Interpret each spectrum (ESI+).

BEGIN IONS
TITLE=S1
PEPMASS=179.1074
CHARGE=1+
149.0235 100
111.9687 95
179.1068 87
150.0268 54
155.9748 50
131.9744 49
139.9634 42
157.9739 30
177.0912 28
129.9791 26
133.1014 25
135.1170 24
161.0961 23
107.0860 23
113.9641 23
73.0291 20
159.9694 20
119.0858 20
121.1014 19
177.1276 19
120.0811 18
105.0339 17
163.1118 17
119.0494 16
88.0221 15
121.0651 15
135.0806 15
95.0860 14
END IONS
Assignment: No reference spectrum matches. Formula: undetermined. Losses from the precursor: H2O to 161.0961, CO2 to 135.1170, CH2O2 to 133.1014, C2H4O2 to 119.0858. Small ions: 135.1170 C10H15+, 133.1014 C10H13+, 121.1014 C9H13+, 120.0811 C8H10N+, 119.0858 C9H11+, 107.0860 C8H11+, 95.0860 C7H11+, 73.0291 C3H5O2+. tR 954 s.

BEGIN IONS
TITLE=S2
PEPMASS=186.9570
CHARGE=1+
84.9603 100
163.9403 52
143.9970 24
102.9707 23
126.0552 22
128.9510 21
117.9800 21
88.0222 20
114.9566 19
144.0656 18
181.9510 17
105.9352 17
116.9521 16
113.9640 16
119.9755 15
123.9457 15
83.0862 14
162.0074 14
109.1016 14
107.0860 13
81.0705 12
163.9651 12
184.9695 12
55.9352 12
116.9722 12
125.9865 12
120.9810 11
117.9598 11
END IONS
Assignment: Likely inorganic or metal-containing ion. (p = 0.80). tR 946 s.

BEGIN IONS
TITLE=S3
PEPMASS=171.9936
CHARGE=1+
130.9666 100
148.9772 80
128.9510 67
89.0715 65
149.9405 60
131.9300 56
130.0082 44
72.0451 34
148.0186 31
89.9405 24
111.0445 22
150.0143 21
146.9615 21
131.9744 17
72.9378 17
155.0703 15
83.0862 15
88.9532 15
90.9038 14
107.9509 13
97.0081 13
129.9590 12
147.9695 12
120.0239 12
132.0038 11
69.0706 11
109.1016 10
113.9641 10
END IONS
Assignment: Reads as iron adduct ion (FeC4H8N2O2+). (p = 0.95). tR 947 s.

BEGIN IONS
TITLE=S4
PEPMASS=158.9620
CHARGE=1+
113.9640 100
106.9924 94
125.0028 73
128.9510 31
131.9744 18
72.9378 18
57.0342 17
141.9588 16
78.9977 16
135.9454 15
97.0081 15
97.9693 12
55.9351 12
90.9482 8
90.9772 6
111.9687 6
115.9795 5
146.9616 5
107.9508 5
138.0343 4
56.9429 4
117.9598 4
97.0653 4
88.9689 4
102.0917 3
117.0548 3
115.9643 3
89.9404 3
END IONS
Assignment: Likely inorganic or metal-containing ion. (p = 0.80). tR 929 s.

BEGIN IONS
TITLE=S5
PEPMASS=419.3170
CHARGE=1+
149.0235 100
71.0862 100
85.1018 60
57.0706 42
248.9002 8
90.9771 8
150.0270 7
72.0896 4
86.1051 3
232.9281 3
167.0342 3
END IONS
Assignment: Likely formula C26H42O4 ([M+H]+, ion C26H43O4+). Class: Benzene and substituted derivatives. (p = 0.97). tR 931 s.
Candidates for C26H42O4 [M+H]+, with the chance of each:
30% Diisononyl phthalate, CC(C)CCCCCCOC(=O)c1ccccc1C(=O)OCCCCCCC(C)C
5% Bis(3,5,5-trimethylhexyl) phthalate, CC(CCOC(=O)c1ccccc1C(=O)OCCC(C)CC(C)(C)C)CC(C)(C)C
3% bis(2,4-dimethylheptyl) benzene-1,2-dicarboxylate, CCCC(C)CC(C)COC(=O)c1ccccc1C(=O)OCC(C)CC(C)CCC
62% other
Assigned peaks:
57.0706: C4H9+
71.0862: C5H11+
85.1018: C6H13+
149.0235: C8H5O3+

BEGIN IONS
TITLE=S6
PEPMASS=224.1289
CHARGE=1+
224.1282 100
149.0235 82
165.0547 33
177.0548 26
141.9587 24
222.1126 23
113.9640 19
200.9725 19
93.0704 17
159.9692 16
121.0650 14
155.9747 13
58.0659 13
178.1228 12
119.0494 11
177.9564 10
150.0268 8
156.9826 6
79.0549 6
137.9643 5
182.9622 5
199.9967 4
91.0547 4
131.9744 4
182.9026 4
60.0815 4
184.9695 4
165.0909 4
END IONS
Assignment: Best ion formula, uncertain: C12H18NO3+. This spectrum alone may not be enough to confirm it. tR 929 s.

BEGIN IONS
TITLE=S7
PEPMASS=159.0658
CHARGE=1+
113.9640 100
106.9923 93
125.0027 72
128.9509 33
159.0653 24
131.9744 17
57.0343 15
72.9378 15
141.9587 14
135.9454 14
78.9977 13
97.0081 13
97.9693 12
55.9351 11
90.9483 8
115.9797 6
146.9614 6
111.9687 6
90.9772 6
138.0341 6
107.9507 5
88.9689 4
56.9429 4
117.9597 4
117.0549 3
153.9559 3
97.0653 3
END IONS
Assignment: Ion formula C7H11O4+; adduct and structure open. Possibly formed in the source. Some main peaks are unassigned, so the spectrum may be mixed. tR 930 s.

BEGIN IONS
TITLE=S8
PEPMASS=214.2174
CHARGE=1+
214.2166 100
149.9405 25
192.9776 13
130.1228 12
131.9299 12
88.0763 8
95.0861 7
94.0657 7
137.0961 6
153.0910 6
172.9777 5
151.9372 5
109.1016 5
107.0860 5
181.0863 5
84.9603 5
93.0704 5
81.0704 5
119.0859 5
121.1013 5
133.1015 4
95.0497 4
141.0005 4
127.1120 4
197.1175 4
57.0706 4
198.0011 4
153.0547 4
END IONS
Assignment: Likely formula C13H27NO ([M+H]+, ion C13H28NO+). tR 939 s.

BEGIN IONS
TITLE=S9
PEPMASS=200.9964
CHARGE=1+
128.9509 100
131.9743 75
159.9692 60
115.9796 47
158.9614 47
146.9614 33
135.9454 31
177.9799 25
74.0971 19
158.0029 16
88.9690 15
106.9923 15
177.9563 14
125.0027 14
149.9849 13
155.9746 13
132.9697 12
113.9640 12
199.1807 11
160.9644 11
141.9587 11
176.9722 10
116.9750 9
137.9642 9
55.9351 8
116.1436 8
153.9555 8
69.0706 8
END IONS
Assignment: Likely inorganic or metal-containing ion. (p = 0.80). tR 931 s.

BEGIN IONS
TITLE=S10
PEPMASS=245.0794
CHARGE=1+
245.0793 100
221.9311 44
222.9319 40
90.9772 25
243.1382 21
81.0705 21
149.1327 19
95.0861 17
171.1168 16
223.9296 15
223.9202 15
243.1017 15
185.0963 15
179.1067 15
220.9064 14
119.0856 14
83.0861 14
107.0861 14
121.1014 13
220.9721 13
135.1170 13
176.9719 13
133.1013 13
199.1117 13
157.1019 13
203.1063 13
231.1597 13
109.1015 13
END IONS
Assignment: Likely formula C12H14O4 ([M+Na]+, ion C12H14NaO4+). tR 934 s.

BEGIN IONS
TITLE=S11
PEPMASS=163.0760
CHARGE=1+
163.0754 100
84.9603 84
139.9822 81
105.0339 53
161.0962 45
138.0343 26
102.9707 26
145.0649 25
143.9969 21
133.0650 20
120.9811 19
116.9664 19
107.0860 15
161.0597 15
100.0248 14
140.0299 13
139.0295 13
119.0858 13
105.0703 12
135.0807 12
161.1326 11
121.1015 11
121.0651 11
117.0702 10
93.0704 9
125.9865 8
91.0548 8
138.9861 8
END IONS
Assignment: Likely formula C10H10O2 ([M+H]+, ion C10H11O2+). tR 954 s.

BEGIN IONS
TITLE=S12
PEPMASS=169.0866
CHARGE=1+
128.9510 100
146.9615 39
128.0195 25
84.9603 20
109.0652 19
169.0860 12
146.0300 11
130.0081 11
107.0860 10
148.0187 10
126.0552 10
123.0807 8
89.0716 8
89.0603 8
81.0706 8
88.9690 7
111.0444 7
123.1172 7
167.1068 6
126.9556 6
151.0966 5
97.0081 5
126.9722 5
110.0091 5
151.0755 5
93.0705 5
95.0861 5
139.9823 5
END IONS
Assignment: Likely formula C9H12O3 ([M+H]+, ion C9H13O3+). Some main peaks are unassigned, so the spectrum may be mixed. tR 949 s.

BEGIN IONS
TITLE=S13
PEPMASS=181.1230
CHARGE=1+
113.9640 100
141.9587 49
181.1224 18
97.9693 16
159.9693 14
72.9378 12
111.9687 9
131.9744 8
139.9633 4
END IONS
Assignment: Best ion formula, uncertain: C11H17O2+. This spectrum alone may not be enough to confirm it. Some main peaks are unassigned, so the spectrum may be mixed. tR 929 s.

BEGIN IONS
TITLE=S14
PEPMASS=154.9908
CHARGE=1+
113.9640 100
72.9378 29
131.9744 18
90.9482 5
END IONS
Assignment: Likely inorganic or metal-containing ion. (p = 0.80). tR 945 s.

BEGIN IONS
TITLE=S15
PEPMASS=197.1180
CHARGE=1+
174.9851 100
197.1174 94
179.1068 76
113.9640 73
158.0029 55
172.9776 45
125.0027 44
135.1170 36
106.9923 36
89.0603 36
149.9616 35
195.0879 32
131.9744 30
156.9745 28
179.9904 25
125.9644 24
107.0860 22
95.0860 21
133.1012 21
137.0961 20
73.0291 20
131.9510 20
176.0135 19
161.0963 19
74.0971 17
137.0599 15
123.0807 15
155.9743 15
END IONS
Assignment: Likely formula C11H16O3 ([M+H]+, ion C11H17O3+). Some main peaks are unassigned, so the spectrum may be mixed. tR 951 s.

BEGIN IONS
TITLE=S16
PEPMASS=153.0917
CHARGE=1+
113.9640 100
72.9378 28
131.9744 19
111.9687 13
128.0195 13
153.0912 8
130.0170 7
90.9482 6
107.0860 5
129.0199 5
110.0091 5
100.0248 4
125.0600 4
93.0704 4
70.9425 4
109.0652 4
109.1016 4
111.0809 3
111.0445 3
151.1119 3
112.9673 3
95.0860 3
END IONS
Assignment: Likely formula C9H12O2 ([M+H]+, ion C9H13O2+). Some main peaks are unassigned, so the spectrum may be mixed. tR 953 s.

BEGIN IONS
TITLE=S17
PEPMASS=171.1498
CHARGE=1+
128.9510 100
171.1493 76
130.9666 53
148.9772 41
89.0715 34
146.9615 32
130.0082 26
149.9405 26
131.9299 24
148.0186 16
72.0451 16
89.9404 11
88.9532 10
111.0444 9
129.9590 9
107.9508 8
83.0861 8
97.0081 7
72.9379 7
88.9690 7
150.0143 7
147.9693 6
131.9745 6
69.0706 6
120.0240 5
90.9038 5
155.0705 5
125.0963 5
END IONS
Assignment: Best ion formula, uncertain: C9H19N2O+. This spectrum alone may not be enough to confirm it. Some main peaks are unassigned, so the spectrum may be mixed. tR 950 s.

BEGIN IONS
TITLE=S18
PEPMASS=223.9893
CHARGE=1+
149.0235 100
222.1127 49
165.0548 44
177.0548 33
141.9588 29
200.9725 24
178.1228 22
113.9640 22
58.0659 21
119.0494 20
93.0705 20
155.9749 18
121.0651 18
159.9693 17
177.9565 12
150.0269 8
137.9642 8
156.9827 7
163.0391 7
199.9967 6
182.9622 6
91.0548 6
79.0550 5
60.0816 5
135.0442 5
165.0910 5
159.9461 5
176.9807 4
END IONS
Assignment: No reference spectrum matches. Formula: undetermined. tR 932 s.

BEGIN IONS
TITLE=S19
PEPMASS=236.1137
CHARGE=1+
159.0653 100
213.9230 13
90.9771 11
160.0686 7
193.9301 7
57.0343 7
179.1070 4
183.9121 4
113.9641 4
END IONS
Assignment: Tentatively triacetin, CC(=O)OCC(COC(C)=O)OC(C)=O or a related isomer (C9H14O6, [M+NH4]+). (p = 0.66). tR 951 s.
Candidates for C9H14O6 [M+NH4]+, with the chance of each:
43% triacetin, CC(=O)OCC(COC(C)=O)OC(C)=O
57% other
Assigned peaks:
57.0343: C3H5O+
159.0653: C7H11O4+

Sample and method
Listed for the study as a whole: Synechococcus, environmental samples
MS platform: Q Exactive HF-X
Preparation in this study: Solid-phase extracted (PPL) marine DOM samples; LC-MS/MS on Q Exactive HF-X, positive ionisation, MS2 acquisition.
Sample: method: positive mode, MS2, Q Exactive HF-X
Title: DOM Interlab-LCMS 2021 - lab 18
Tags: DOM, Interlab LCMS
Accession: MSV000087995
